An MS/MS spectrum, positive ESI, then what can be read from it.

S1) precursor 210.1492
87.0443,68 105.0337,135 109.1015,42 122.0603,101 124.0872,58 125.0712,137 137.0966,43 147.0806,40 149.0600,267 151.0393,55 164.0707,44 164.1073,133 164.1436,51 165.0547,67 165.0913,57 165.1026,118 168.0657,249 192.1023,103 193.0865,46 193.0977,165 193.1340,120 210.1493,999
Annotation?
Tentative composition C12H20NO2+. It comes off at 2.0 min.

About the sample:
Species: Homo sapiens
Acquired on: Q Exactive
Study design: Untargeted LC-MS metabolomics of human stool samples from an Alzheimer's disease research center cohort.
This injection: material: stool
Project: U19 Stanford ADRC Samples
MassIVE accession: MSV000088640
